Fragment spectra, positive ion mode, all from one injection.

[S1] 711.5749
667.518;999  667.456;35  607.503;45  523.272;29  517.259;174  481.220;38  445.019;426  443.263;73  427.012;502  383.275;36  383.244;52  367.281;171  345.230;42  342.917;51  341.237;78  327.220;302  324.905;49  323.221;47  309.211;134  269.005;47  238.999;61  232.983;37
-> Ion formula C40H80NaO8+; adduct and structure open. Another ion of the same compound would help confirm this. RT = 194 s

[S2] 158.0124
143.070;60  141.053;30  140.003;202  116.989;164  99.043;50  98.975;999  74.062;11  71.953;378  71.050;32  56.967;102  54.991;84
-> Likely inorganic or metal-containing ion. RT = 140 s

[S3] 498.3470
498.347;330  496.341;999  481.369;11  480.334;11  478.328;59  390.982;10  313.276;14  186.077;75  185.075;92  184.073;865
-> Tentative composition C24H51NO7P+. Class: Glycerophospholipids. What was isolated is the M+2 isotope of that ion. RT = 88 s

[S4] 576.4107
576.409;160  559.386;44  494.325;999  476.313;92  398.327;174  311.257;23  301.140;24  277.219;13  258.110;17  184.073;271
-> Formula: undetermined. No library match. RT = 70 s

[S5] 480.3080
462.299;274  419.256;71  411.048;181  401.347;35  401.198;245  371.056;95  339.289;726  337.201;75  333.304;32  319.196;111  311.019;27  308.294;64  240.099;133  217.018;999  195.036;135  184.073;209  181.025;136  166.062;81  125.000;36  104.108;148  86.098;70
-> Tentative composition C23H47NO7P+. Class: Glycerophospholipids. RT = 116 s.
Peak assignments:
- m/z 104.108 C5H14NO+
- m/z 181.025 C5H10O5P+
- m/z 184.073 C9H12O4+•
- m/z 240.099 C8H19NO5P+
- m/z 308.294 C20H38NO+ (C3H9O6P lost)
- m/z 339.289 C21H39O3+ (C2H8NO4P lost)
- m/z 419.256 C21H40O6P+ (C2H7NO lost)
- m/z 462.299 C23H45NO6P+ (H2O lost)

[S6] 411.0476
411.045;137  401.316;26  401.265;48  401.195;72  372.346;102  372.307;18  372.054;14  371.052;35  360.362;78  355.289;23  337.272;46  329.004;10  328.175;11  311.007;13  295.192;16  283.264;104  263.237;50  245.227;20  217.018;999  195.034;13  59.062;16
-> Tentative formulas, best first: C11H17N4O9P2+ 0.09. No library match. RT = 135 s

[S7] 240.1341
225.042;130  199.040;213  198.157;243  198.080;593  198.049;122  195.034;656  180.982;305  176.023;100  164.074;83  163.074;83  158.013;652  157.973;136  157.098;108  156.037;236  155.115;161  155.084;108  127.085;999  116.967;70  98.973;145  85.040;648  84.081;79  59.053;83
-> By mass alone: 85.040 C3H5N2O+, 84.081 C5H10N+. Formula: undetermined. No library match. RT = 162 s

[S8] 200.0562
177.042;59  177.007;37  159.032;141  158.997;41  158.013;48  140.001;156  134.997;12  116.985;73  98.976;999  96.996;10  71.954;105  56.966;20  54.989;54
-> Probably not a sample metabolite as such: calcium adduct ion, CaC5H15NO3Na+. RT = 185 s

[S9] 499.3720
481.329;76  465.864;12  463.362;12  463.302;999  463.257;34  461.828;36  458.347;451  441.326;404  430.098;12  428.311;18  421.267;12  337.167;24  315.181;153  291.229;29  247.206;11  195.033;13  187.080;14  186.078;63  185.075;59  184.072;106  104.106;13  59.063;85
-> Tentative composition C27H51N2O6+. Another ion of the same compound would help confirm this. Much of the strong signal is not assigned to this ion. RT = 92 s

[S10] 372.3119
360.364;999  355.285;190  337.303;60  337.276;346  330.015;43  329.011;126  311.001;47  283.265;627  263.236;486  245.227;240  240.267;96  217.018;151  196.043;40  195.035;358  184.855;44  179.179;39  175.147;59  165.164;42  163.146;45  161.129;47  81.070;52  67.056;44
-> Ion formula C21H42NO4+; adduct and structure open. RT = 135 s

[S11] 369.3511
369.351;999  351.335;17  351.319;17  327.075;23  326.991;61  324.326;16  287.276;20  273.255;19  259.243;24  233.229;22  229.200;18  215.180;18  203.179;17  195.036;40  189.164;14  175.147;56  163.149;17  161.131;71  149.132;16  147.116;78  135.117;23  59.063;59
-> Tentative composition C27H45+. RT = 179 s

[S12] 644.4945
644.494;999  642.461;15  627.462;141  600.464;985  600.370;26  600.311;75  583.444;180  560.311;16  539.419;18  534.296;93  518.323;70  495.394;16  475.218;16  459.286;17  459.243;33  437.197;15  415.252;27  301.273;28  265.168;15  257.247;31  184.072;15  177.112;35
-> Tentative composition C32H70NO11+. This spectrum alone may not be enough to confirm it. RT = 98 s

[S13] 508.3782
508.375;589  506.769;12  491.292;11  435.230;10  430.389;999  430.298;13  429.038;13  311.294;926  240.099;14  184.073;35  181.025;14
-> Tentative formulas, best first: C26H55NO6P+ 0.57. Top candidate: [M+H]+ of C26H54NO6P. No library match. RT = 169 s

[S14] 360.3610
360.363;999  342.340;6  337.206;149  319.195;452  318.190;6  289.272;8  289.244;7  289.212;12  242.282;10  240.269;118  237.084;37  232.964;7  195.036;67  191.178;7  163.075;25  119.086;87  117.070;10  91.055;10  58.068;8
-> Tentative composition C25H46N+. RT = 117 s

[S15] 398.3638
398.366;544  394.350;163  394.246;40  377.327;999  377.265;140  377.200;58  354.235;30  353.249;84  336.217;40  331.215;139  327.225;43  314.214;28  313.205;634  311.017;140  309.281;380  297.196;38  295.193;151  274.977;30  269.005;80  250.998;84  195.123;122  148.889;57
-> Tentative composition C24H48NO3+. RT = 138 s

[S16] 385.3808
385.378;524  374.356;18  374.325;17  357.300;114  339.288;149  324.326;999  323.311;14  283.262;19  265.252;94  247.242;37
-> Likely formula C23H48N2O2 ([M+H]+, ion C23H49N2O2+). RT = 175 s.
Structure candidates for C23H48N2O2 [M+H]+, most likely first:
- 0.48 N,N-dimethyl-3-(octadecanoylamino)propan-1-amine oxide, CCCCCCCCCCCCCCCCCC(=O)NCCC[N+](C)(C)[O-]
- 0.05 CC(C)CCCCCCCCCCCCCCC(=O)NCCC[N+](C)(C)[O-]
- 0.47 none of these
Peak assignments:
- m/z 324.326 C21H42NO+ (C2H7NO lost)
- m/z 385.378 C23H49N2O2+ (precursor)

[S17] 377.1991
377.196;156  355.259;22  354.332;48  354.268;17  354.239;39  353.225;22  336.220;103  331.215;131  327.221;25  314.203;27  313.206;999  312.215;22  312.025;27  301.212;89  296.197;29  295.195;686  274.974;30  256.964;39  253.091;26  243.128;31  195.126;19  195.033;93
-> Tentative formulas, best first: C20H30N2O3P+ 0.19. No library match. RT = 138 s

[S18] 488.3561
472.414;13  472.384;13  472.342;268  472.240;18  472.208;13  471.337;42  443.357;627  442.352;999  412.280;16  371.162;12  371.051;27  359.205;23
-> Mass differences fit CH2O2 to 442.352. Tentative formulas, best first: C30H50NO2S+ 0.65. Top candidate: [M+H]+ of C30H49NO2S. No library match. RT = 75 s

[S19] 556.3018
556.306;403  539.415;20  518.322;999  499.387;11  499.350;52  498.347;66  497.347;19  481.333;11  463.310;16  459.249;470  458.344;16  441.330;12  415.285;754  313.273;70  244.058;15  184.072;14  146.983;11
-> Tentative composition C28H47NO8P+. This scan alone may not settle the call. RT = 93 s.
Peak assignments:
- m/z 313.273 C19H37O3+
- m/z 415.285 C26H39O4+ (C2H8NO4P lost)
- m/z 459.249 C23H40O7P+ (C5H7NO lost)
- m/z 556.306 C28H47NO8P+ (precursor)

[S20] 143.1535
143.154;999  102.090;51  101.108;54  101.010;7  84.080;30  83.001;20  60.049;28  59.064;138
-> Likely formula C8H18N2 ([M+H]+, ion C8H19N2+). RT = 114 s

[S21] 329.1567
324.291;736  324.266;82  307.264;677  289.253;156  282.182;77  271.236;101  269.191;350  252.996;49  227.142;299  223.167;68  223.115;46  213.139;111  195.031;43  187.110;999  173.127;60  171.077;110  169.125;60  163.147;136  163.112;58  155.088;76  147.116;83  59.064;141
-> By mass alone: 171.077 C7H11N2O3+, 163.112 C11H15O+, 147.116 C11H15+. Formula: undetermined. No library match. RT = 87 s

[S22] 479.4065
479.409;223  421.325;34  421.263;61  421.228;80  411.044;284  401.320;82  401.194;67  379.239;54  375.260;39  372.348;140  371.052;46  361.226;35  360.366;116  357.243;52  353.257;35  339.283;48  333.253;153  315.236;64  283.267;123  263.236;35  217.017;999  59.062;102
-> Ion formula C25H55N2O6+; adduct and structure open. Another ion of the same compound would help confirm this. RT = 135 s

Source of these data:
Sample origin: Rattus norvegicus
Preparation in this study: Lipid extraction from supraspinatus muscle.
Study design: Rats received bilateral rotator cuff tears of the supraspinatus muscle. Muscle lipidomes were profiled at 0, 10, 30 and 60 days after surgery to follow changes over time.
Sample: health: rotator cuff tear; setting: left shoulder; material: supraspinatus muscle; time: 30 days after surgery
Data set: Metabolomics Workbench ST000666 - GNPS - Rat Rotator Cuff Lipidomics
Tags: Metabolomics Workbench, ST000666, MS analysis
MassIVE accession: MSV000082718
